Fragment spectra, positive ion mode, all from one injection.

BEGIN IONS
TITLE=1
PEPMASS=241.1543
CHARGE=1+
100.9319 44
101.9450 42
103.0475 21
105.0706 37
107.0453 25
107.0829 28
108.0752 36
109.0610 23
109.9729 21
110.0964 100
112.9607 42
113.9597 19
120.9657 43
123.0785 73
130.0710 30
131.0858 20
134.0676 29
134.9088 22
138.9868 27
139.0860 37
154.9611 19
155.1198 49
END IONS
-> Best ion formula, uncertain: C12H21N2O3+. Some main peaks are unassigned, so the spectrum may be mixed. RT 663 s.

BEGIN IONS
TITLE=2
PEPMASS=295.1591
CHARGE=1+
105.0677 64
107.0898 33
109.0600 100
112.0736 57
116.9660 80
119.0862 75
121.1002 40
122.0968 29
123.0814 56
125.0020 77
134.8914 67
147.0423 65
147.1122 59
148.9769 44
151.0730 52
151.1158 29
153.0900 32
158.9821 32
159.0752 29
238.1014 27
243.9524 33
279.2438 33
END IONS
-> Small ions: 159.0752 C6H11N2O3+, 147.1122 C6H15N2O2+, 122.0968 C8H12N+. RT 652 s.

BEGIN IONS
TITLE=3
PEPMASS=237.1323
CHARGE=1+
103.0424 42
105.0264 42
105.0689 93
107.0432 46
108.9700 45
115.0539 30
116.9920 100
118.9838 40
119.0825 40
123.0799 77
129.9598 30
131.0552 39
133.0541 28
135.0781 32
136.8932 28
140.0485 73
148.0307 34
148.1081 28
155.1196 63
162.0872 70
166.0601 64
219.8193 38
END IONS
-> No annotation. RT 653 s.

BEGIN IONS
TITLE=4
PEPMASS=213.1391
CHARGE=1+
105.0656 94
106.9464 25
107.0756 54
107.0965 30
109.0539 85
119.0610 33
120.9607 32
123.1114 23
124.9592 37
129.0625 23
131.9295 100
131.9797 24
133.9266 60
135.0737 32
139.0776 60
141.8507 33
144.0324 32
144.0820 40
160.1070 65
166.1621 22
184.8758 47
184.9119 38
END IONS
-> Possibly a dimer of the ion at 107.0756. RT 656 s.

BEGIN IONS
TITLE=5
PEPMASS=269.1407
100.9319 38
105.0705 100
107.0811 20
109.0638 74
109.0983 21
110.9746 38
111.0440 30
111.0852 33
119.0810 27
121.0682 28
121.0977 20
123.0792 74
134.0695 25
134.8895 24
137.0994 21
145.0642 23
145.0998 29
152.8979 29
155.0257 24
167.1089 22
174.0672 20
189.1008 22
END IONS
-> Precursor loses C5H8O4 to 137.0994. Small ions: 105.0705 C8H9+. RT 640 s.

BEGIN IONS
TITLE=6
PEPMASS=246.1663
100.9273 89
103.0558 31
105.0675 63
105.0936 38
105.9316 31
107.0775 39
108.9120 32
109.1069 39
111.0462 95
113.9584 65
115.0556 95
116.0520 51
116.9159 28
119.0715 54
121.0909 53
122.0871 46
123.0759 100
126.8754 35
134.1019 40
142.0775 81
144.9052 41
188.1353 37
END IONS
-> Unknown. RT 632 s.

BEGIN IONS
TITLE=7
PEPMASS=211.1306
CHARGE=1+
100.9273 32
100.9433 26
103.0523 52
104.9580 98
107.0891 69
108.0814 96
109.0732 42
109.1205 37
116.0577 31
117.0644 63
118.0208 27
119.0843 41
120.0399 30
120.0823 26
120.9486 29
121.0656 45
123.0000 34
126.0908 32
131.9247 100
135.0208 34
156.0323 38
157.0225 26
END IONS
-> Not annotated. RT 660 s.

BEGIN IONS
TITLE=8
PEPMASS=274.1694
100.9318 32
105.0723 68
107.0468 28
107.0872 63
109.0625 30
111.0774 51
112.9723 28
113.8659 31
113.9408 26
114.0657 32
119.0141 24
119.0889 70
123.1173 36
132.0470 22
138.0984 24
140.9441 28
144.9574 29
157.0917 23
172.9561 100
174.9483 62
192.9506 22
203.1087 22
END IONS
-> Small ions: 123.1173 C9H15+, 114.0657 C4H8N3O+. RT 635 s.

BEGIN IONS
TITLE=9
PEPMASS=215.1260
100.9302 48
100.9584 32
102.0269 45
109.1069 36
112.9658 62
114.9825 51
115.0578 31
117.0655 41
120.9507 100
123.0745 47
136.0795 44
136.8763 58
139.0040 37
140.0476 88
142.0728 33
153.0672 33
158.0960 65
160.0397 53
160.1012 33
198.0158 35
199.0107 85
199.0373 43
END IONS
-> No confident match or formula. RT 654 s.

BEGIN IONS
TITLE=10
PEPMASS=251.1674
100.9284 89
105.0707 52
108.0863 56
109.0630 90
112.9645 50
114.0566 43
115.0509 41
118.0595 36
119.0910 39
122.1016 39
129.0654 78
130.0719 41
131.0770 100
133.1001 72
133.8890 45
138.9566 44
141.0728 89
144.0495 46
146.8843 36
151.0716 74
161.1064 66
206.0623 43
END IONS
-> No confident match or formula. RT 648 s.

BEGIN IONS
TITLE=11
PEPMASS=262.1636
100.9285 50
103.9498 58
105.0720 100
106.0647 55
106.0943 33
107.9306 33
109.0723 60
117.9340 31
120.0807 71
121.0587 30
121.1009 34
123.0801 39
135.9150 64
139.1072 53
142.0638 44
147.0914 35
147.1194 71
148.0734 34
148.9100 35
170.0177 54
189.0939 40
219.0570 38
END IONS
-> Small ions: 121.1009 C9H13+, 120.0807 C8H10N+, 106.0647 C7H8N+. Possible markers: 120.0807 (phenylalanine immonium). RT 638 s.

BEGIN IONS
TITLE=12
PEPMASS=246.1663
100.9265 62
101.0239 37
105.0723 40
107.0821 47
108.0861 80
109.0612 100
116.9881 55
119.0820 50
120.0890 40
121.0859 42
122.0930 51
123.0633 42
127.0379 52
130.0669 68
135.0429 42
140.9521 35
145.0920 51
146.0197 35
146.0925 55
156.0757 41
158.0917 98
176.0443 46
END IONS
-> Small ions: 121.0859 C5H13O3+. RT 666 s.

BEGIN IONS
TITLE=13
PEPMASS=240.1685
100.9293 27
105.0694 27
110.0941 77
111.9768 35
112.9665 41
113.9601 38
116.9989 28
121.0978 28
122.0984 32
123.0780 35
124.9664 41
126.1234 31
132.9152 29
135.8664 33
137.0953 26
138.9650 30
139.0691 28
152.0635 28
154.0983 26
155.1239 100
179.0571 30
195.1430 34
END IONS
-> Small ions: 105.0694 C8H9+. RT 645 s.

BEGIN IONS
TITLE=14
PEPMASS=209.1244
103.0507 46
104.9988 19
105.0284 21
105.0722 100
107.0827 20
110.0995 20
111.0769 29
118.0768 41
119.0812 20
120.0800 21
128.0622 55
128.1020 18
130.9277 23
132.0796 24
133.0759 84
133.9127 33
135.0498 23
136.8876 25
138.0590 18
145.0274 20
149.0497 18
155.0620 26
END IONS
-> No confident match or formula. RT 650 s.

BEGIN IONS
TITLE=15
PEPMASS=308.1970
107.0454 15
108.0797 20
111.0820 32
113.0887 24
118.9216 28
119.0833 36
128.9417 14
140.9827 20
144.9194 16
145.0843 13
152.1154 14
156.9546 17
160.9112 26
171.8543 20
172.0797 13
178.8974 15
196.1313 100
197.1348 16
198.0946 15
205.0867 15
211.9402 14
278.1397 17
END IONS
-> Small ions: 108.0797 C7H10N+. RT 634 s.

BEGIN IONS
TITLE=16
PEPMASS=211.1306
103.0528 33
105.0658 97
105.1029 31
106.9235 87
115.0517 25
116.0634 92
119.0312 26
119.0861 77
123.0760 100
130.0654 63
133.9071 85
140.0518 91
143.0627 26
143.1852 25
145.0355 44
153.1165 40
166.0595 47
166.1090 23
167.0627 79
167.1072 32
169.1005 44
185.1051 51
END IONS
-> Precursor loses CH3NO to 166.1090. Small ions: 105.0658 C3H9N2O2+. RT 636 s.

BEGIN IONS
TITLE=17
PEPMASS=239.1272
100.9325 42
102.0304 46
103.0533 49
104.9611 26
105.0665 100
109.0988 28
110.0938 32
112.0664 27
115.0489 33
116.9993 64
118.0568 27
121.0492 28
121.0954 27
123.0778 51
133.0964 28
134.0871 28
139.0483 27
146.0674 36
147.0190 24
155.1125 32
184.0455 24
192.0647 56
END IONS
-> Best ion formula, uncertain: C13H19O4+. Some main peaks are unassigned, so the spectrum may be mixed. RT 639 s.

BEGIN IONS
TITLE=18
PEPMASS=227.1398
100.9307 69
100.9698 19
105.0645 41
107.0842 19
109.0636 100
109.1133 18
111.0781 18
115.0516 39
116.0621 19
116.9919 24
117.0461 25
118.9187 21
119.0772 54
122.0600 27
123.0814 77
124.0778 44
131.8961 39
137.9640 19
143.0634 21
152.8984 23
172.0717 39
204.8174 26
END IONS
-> Small ions: 122.0600 C7H8NO+. RT 649 s.

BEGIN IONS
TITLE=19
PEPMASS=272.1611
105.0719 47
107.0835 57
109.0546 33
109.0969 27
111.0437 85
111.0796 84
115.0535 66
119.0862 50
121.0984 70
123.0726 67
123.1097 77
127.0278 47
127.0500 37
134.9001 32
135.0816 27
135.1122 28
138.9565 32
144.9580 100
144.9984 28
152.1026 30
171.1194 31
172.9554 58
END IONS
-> Small ions: 135.1122 C5H15N2O2+, 127.0500 C5H7N2O2+, 119.0862 C9H11+. RT 659 s.

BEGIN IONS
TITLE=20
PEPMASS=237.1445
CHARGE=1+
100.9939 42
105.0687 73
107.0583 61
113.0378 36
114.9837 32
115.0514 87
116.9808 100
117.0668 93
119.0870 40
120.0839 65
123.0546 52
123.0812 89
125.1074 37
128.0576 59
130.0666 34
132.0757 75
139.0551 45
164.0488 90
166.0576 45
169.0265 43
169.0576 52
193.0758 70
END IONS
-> Not annotated. RT 667 s.

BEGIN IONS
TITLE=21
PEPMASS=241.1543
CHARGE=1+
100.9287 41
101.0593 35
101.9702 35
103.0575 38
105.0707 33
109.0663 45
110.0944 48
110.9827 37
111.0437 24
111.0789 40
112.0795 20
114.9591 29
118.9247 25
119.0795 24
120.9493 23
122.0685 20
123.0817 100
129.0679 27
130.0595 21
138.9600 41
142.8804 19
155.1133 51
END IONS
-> Best ion formula, uncertain: C12H21N2O3+. Some main peaks are unassigned, so the spectrum may be mixed. RT 633 s.

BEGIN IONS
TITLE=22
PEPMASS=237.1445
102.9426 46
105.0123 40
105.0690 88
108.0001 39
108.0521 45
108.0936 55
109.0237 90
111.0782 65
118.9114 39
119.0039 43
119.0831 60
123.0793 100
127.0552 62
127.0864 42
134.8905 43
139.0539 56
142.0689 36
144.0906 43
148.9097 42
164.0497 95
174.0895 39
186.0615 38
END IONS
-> Unassigned. RT 641 s.

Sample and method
Listed for the study as a whole: rat, mouse
Mass spectrometer: 6530 QTOF/MS
Preparation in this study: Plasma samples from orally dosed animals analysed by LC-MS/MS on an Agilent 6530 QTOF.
Material: plasma
Study: sildenafil oral dosing in vivo data at rat, mouse
Keywords: sildenafil, in vivo, oral dosing, rat, mouse
